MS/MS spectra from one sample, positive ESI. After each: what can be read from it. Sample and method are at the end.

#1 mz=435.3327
strong (>30%): 417.3224 [C24H41N4O2+ (loss of H2O)] 336.2281 [C18H30N3O3+ (loss of C6H13N)] 226.1915 [C12H24N3O+]
medium (5-30%): 335.2442 [C18H31N4O2+ (loss of C6H12O)] 210.1489 [C12H20NO2+] 209.1649 [C12H21N2O+]
weak (<5%): 309.2538 228.1593
Annotation: Tentative composition C24H43N4O3+. Another ion of the same compound would help confirm this. tR 3697 s.

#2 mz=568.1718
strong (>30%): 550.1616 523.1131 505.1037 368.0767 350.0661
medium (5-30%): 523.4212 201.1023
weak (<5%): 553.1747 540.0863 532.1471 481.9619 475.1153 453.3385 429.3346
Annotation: Neutral losses: H2O to 550.1616, C2H7N to 523.1131. Candidate ion formulas, none certain: C31H26N3O8+ 0.25. tR 3702 s.

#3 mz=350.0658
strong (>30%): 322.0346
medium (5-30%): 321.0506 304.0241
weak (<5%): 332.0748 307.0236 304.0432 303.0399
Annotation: Neutral losses: C2H4 to 322.0346, C2H6O to 304.0241. tR 3714 s.

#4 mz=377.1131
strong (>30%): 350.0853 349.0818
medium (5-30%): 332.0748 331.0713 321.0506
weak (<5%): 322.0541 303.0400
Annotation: Neutral losses: C2H4 to 349.0818, C2H6O to 331.0713, C4H8 to 321.0506. tR 3724 s.

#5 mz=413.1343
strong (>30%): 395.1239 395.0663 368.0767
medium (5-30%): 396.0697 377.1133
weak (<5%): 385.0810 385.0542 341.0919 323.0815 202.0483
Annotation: Neutral losses: H2O to 395.1239, C2H7N to 368.0767. tR 3730 s.

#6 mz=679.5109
strong (>30%): 661.5032 [C36H65N6O5+ (loss of H2O)]
medium (5-30%): 643.4927 [C36H63N6O4+ (loss of 2 H2O)] 562.3983 [C30H52N5O5+ (loss of C6H15NO)] 452.3611 [C24H46N5O3+] 435.3346 [C24H43N4O3+] 336.2292 [C18H30N3O3+]
weak (<5%): 569.4768 552.4500 453.3452 436.3185 326.2813 209.1656
Annotation: Tentatively O=C1CCCCC(=O)NCCCCCCNC(=O)CCCCC(=O)NCCCCCCNC(=O)CCCCC(=O)NCCCCCCN1 or a related isomer (C36H66N6O6, [M+H]+). tR 3743 s.
Candidates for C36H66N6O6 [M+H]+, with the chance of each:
  0.38 O=C1CCCCC(=O)NCCCCCCNC(=O)CCCCC(=O)NCCCCCCNC(=O)CCCCC(=O)NCCCCCCN1
  0.62 none of these

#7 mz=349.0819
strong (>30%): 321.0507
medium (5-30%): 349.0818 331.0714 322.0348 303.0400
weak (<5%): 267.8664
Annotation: Neutral losses: H2O to 331.0714, C2H4 to 321.0507, C2H6O to 303.0400. Candidate ion formulas, none certain: C19H13N2O5+ 0.75. Top candidate: [M+H]+ of C19H12N2O5. Assuming C19H13N2O5+: fragment formulas: 331.0714 C19H11N2O4+, 321.0507 C17H9N2O5+. tR 3744 s.

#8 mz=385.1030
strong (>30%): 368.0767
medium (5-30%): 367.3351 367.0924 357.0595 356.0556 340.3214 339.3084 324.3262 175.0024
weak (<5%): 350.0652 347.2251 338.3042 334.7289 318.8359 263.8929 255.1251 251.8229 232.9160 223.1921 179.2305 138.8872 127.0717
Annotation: Neutral losses: NH3 to 368.0767, H2O to 367.0924. Candidate ion formulas, none certain: C19H17N2O7+ 0.78. Assuming C19H17N2O7+: fragments: 368.0767 C19H14NO7+, 367.0924 C19H15N2O6+. tR 3747 s.

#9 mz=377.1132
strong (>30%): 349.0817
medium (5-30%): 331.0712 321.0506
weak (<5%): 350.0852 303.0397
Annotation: Neutral losses: C2H4 to 349.0817, C2H6O to 331.0712, C4H8 to 321.0506. Candidate ion formulas, none certain: C21H17N2O5+ 0.42; C19H22O6P+ 0.13. tR 3749 s.

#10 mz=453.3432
strong (>30%): 435.3338 [C24H43N4O3+ (loss of H2O)]
medium (5-30%): 336.2289 [C18H30N3O3+ (loss of C6H15NO)] 226.1919 [C12H24N3O+] 209.1654 [C12H21N2O+]
weak (<5%): 417.3233 210.1494
Annotation: Tentatively O=C1CCCCC(=O)NCCCCCCNC(=O)CCCCC(=O)NCCCCCCN1 or a related isomer (C24H44N4O4, [M+H]+). Class: Lactams. tR 3754 s.
Candidates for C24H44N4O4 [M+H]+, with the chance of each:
  0.38 O=C1CCCCC(=O)NCCCCCCNC(=O)CCCCC(=O)NCCCCCCN1
  0.08 O=C1CCCCCNC(=O)CCCCCNC(=O)CCCCCNC(=O)CCCCCN1
  0.54 none of these

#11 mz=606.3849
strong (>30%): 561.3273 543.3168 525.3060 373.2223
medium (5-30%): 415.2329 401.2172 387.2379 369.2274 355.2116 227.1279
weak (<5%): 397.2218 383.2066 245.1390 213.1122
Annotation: Neutral losses: C2H7N to 561.3273. Candidate ion formulas, none certain: C30H56NO11+ 0.28. tR 3765 s.

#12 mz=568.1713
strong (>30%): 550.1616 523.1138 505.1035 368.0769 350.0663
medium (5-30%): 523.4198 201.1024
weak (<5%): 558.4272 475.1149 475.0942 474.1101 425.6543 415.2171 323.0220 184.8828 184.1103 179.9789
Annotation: Neutral losses: H2O to 550.1616, C2H7N to 523.1138. Candidate ion formulas, none certain: C31H26N3O8+ 0.30; C26H31N3NaO8S+ 0.08. tR 3767 s.

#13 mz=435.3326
strong (>30%): 417.3225 [C24H41N4O2+ (loss of H2O)] 336.2282 [C18H30N3O3+ (loss of C6H13N)] 226.1915 [C12H24N3O+]
medium (5-30%): 335.2443 [C18H31N4O2+ (loss of C6H12O)] 210.1490 [C12H20NO2+] 209.1650 [C12H21N2O+]
weak (<5%): 309.2537 228.1595
Annotation: Tentative composition C24H43N4O3+. Another ion of the same compound would help confirm this. tR 3770 s.

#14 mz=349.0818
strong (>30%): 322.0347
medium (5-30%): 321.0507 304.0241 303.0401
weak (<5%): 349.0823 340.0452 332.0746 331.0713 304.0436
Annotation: Neutral losses: C2H4 to 321.0507, C2H7N to 304.0241. tR 3777 s.

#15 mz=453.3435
strong (>30%): 435.3330 [C24H43N4O3+ (loss of H2O)]
medium (5-30%): 436.3365 417.3224 [C24H41N4O2+ (loss of 2 H2O)] 336.2281 [C18H30N3O3+ (loss of C6H15NO)] 226.1914 [C12H24N3O+] 210.1489 [C12H20NO2+] 209.1649 [C12H21N2O+]
weak (<5%): 343.3067 337.2313 335.2442 326.2802 210.1682
Annotation: Tentatively O=C1CCCCC(=O)NCCCCCCNC(=O)CCCCC(=O)NCCCCCCN1 or a related isomer (C24H44N4O4, [M+H]+). Class: Lactams. tR 3791 s.
Candidates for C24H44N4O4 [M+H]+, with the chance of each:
  0.38 O=C1CCCCC(=O)NCCCCCCNC(=O)CCCCC(=O)NCCCCCCN1
  0.08 O=C1CCCCCNC(=O)CCCCCNC(=O)CCCCCNC(=O)CCCCCN1
  0.54 none of these

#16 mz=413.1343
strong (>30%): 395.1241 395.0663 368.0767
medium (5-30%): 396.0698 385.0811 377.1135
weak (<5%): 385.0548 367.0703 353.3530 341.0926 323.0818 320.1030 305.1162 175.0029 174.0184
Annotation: Neutral losses: H2O to 395.1241, C2H7N to 368.0767. tR 3794 s.

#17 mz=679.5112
strong (>30%): 662.5058 661.5023 [C36H65N6O5+ (loss of H2O)]
medium (5-30%): 643.4916 [C36H63N6O4+ (loss of 2 H2O)] 562.3967 [C30H52N5O5+ (loss of C6H15NO)] 452.3605 [C24H46N5O3+] 435.3340 [C24H43N4O3+] 336.2288 [C18H30N3O3+] 209.1654 [C12H21N2O+]
weak (<5%): 644.4951 569.4758 552.4484 471.3550 453.3437 [C24H45N4O4+] 436.3372 436.3195 [C24H42N3O4+] 417.3232 337.2131 326.2809 [C18H36N3O2+] 226.1919 210.1493
Annotation: Likely formula C36H66N6O6 ([M+H]+, ion C36H67N6O6+). tR 3799 s.
Candidates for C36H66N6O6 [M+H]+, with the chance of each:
  0.16 O=C1CCCCC(=O)NCCCCCCNC(=O)CCCCC(=O)NCCCCCCNC(=O)CCCCC(=O)NCCCCCCN1
  0.84 none of these

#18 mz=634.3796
strong (>30%): 571.3142 [C29H47O11+ (loss of C2H9NO)] 553.3035 [C29H45O10+ (loss of C2H11NO2)] 401.2191 [C20H33O8+]
medium (5-30%): 535.2929 [C29H43O9+ (loss of C2H13NO3)] 415.2349 [C21H35O8+] 397.2242 [C21H33O7+] 383.2086 [C20H31O7+] 227.1290 [C12H19O4+]
weak (<5%): 589.3246 213.1132
Annotation: Tentative composition C31H56NO12+. tR 3802 s.

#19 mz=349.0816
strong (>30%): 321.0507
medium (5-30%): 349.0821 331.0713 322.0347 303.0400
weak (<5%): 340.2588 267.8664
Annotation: Neutral losses: H2O to 331.0713, C2H4 to 321.0507, C2H6O to 303.0400. Candidate ion formulas, none certain: C19H13N2O5+ 0.72. Top candidate: [M+H]+ of C19H12N2O5. Assuming C19H13N2O5+: fragments: 331.0713 C19H11N2O4+, 321.0507 C17H9N2O5+. tR 3808 s.

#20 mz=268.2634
strong (>30%): 268.2635 [precursor]
medium (5-30%): 250.2530 [C17H32N+ (loss of H2O)] 250.1156 211.2058 [C14H27O+ (loss of C3H7N)] 137.1324 [C10H17+ (loss of C7H17NO)] 123.1167 [C9H15+ (loss of C8H19NO)] 111.1169 [C8H15+ (loss of C9H19NO)] 109.1012 [C8H13+ (loss of C9H21NO)] 95.0855 [C7H11+ (loss of C10H23NO)]
weak (<5%): 253.0637 250.2153 238.2529 [C16H32N+ (loss of CH2O)] 188.9429 178.8670 147.8137 117.9269 99.9837 97.1010 [C7H13+ (loss of C10H21NO)] 94.0315 85.1009 [C6H13+ (loss of C11H21NO)] 84.8989 61.0262
Annotation: Tentative composition C17H34NO+. tR 3814 s.

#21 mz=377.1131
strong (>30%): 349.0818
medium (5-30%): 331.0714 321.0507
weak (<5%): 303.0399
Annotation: Neutral losses: C2H4 to 349.0818, C2H6O to 331.0714, C4H8 to 321.0507. Candidate ion formulas, none certain: C21H17N2O5+ 0.37. tR 3815 s.

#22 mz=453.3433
strong (>30%): 435.3345 [C24H43N4O3+ (loss of H2O)]
medium (5-30%): 336.2294 [C18H30N3O3+ (loss of C6H15NO)] 209.1657 [C12H21N2O+]
weak (<5%): 417.3239 226.1922 [C12H24N3O+] 210.1497
Annotation: Tentatively O=C1CCCCC(=O)NCCCCCCNC(=O)CCCCC(=O)NCCCCCCN1 or a related isomer (C24H44N4O4, [M+H]+). Class: Lactams. tR 3818 s.
Candidates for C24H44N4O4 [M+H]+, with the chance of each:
  0.38 O=C1CCCCC(=O)NCCCCCCNC(=O)CCCCC(=O)NCCCCCCN1
  0.08 O=C1CCCCCNC(=O)CCCCCNC(=O)CCCCCNC(=O)CCCCCN1
  0.54 none of these

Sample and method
Source given for the study: environmental samples
Acquired on: LTQ Orbitrap Velos Pro
Treatment: DBNPA biocide
Material: stream water
Health: hydraulic fracturing unimpacted
Microcosm type: biotic
Time: day 21
Setting: East Elk stream
Title: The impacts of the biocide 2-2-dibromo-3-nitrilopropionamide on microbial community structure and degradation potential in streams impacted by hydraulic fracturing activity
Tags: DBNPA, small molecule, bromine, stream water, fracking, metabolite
